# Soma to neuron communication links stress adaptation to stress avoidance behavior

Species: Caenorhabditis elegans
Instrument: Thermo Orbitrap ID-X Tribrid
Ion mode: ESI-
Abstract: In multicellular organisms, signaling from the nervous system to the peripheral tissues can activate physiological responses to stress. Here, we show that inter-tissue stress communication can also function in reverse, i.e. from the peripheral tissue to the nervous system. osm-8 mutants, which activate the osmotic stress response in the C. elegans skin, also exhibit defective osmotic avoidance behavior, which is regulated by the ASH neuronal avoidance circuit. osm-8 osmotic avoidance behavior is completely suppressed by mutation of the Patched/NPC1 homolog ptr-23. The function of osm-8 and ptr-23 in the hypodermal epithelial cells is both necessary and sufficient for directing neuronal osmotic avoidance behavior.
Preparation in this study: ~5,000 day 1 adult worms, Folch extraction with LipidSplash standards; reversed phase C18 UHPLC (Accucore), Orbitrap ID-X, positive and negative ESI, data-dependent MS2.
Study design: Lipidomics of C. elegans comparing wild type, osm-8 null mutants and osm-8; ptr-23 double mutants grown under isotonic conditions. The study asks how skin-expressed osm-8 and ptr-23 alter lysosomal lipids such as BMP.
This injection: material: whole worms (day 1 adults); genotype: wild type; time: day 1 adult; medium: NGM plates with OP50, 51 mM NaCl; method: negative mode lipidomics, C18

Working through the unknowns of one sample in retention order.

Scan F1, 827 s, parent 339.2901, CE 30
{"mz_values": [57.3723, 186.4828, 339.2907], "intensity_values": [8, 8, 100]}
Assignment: Best ion formula, uncertain: C21H39O3-. A better scan would help confirm this. The spectrum may be mixed.

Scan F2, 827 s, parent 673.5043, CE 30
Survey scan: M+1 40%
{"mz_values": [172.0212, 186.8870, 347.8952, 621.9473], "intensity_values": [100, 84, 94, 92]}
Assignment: Reads as inorganic or metal-containing ion.

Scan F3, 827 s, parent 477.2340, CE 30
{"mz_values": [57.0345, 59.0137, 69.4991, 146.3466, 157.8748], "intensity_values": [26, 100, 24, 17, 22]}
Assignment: Best ion formula, uncertain: C22H37O11-. The spectrum may be mixed.
Peaks: 59.0137 C2H3O2-; 57.0345 C3H5O-

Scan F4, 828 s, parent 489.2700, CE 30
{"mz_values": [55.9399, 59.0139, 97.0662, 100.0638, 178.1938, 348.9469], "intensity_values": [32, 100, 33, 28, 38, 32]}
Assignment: Best ion formula, uncertain: C24H41O10-. A better scan would help confirm this. The spectrum may be mixed.
Peaks: 97.0662 C6H9O-; 59.0139 C2H3O2-

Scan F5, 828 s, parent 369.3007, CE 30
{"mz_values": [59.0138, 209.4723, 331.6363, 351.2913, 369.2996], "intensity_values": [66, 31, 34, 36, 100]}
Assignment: The ion is C22H41O4-. The spectrum may be mixed.
Peaks: 369.2996 precursor; 351.2913 C22H39O3- loss of H2O; 59.0138 C2H3O2-
Ranked candidates for C22H42O4 [M-H]-: 18% Docosanedioate, O=C(O)CCCCCCCCCCCCCCCCCCCCC(=O)O; 82% not listed

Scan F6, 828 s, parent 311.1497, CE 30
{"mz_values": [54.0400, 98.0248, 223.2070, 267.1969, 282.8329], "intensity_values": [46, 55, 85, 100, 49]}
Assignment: Best ion formula, uncertain: C16H23O6-. This ion alone may not settle the call. The spectrum may be mixed.

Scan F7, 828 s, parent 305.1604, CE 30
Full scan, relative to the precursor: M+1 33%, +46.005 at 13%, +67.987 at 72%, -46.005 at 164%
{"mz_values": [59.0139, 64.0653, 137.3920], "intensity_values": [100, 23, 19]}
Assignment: The ion is C14H25O7-. A better scan would help confirm this.
Peaks: 59.0139 C2H3O2-

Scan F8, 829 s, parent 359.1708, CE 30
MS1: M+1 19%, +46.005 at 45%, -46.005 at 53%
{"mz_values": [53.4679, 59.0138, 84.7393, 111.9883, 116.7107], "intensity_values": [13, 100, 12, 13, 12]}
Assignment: The ion is C17H27O8-. A better scan would help confirm this.
Peaks: 59.0138 C2H3O2-

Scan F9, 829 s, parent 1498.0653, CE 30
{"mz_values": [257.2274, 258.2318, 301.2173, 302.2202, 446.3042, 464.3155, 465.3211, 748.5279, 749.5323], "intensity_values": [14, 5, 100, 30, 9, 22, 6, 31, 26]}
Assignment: Best ion formula, uncertain: C86H151N2O14P2-. This ion alone may not settle the call.
Peaks: 446.3042 C23H45NO5P-; 257.2274 C19H29-

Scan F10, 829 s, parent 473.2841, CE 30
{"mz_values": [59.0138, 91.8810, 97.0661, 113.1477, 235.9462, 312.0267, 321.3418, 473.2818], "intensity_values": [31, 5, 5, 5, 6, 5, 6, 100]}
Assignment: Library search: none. No formula scored well. The spectrum may be mixed.

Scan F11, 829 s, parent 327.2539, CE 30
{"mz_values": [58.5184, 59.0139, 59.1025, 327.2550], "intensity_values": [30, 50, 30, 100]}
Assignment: The ion is C19H35O4-. A better scan would help confirm this. The spectrum may be mixed.

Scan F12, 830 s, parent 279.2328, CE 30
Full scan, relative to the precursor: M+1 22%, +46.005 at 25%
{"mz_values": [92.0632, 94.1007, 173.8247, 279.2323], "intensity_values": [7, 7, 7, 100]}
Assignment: Best ion formula, uncertain: C18H31O2-. This ion alone may not settle the call.

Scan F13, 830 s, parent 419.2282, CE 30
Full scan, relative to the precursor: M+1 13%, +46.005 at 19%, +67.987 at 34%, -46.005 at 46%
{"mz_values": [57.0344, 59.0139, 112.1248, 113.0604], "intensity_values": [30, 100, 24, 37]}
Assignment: Best ion formula, uncertain: C20H35O9-.
Peaks: 113.0604 C6H9O2-; 59.0139 C2H3O2-; 57.0344 C3H5O-

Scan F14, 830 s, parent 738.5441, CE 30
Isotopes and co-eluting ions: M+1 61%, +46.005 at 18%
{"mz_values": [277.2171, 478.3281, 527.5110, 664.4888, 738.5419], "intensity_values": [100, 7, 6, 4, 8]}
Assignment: Likely the lipid PC O-34:4 (C42H78NO7P, [M-H]-).
Peaks: 738.5419 precursor; 277.2171 C18H29O2-

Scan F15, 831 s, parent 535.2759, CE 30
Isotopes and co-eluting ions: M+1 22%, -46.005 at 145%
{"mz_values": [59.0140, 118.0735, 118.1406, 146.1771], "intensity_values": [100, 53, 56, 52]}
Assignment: Best ion formula, uncertain: C25H43O12-. This ion alone may not settle the call. Much of the strong signal is not assigned to this ion.

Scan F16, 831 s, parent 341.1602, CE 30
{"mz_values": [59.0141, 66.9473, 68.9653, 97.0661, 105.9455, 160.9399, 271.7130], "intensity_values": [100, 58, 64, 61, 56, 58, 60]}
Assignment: Best ion formula, uncertain: C17H25O7-. The spectrum may be mixed.
